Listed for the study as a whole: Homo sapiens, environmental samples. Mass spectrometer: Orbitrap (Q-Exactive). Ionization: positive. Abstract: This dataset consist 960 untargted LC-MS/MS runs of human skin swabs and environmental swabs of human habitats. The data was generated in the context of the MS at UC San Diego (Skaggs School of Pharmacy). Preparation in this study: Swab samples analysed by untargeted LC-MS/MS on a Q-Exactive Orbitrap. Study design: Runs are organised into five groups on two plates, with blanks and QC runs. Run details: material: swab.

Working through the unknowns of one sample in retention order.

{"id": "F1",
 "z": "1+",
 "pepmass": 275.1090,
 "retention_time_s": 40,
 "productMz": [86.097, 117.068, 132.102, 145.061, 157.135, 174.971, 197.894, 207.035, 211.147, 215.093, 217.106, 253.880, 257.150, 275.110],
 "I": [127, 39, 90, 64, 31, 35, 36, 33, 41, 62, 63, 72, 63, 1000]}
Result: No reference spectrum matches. No formula scored well.

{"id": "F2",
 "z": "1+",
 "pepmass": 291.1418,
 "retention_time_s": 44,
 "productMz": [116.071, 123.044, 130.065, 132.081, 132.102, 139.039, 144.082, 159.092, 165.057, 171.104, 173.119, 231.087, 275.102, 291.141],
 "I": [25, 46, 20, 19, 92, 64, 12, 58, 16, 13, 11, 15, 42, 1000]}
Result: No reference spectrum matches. No formula scored well. Fragments with one fitting formula: 132.102 C6H14NO2+, 132.081 C9H10N+, 123.044 C7H7O2+, 116.071 C5H10NO2+.

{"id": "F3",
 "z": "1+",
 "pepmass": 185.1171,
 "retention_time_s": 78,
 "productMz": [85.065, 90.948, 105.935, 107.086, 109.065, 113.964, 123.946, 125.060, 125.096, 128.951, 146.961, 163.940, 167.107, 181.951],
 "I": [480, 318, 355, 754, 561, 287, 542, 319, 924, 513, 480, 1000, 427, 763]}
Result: C10H17O3+; most likely C10H16O3 as [M+H]+. No structure assigned. Some main peaks are unassigned, so the spectrum may be mixed.

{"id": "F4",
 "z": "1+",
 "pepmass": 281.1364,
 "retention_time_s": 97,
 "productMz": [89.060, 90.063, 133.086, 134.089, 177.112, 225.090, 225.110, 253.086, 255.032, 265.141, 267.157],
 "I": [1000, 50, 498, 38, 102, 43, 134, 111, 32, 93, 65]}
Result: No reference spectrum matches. No formula scored well. Fragments with one fitting formula: 133.086 C6H13O3+, 89.060 C4H9O2+.

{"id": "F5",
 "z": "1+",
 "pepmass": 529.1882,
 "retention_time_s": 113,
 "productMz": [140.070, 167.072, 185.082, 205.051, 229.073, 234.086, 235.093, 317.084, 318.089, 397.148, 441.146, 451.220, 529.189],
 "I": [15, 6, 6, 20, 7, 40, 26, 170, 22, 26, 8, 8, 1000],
 "assignment": ["", "", "", "C11H9O4+", "", "C11H15NaO4+•", "", "C11H18NaO9+", "", "C17H26NaO9+", "", "", "C22H34NaO13+ precursor"]}
Result: C22H34NaO13+; most likely C22H34O13 as [M+Na]+. No structure assigned. This scan alone may not settle the call.

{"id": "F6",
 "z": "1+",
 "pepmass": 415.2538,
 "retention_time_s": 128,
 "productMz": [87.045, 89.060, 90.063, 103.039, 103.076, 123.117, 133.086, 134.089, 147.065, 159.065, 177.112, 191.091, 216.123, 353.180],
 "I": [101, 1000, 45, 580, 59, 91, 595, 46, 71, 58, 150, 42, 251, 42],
 "assignment": ["C4H7O2+", "C4H9O2+ from *CCOCCO", "", "C4H7O3+", "C5H11O2+", "C9H15+", "C6H13O3+ from *CCOCCOCCO", "", "C6H11O4+", "C7H11O4+", "C8H17O4+ from *CCOCCOCCOCCO", "C8H15O5+", "", "C15H29O9+ (C3H10O lost)"]}
Result: [M+H]+ of C18H38O10, probably Nonaethylene glycol, OCCOCCOCCOCCOCCOCCOCCOCCOCCO.
Chance of each structure for C18H38O10 [M+H]+: Nonaethylene glycol, OCCOCCOCCOCCOCCOCCOCCOCCOCCO 0.79; other 0.21

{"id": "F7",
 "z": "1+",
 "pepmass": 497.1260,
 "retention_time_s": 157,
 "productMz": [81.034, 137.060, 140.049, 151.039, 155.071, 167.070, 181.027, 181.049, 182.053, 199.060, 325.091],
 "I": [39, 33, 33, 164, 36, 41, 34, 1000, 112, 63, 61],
 "assignment": ["", "", "", "C8H7O3+", "", "C9H11O3+", "", "C9H9O4+", "", "C9H11O5+", "C15H17O8+"]}
Result: C22H25O13+; most likely C22H24O13 as [M+H]+. No structure assigned.
Chance of each structure for C22H24O13 [M+H]+: COc1cc(C(=O)OCC2OC(Oc3ccc(O)c(C(=O)O)c3)C(O)C(O)C2O)cc(OC)c1O 0.26; other 0.74

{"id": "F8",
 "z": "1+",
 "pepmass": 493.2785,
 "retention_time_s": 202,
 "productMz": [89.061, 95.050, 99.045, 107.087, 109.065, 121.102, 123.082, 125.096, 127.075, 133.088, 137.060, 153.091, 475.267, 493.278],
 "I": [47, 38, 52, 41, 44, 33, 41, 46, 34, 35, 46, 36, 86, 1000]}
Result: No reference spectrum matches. No formula scored well. Fragments with one fitting formula: 153.091 C9H13O2+, 127.075 C7H11O2+, 121.102 C9H13+, 109.065 C7H9O+, 99.045 C5H7O2+, 95.050 C6H7O+.
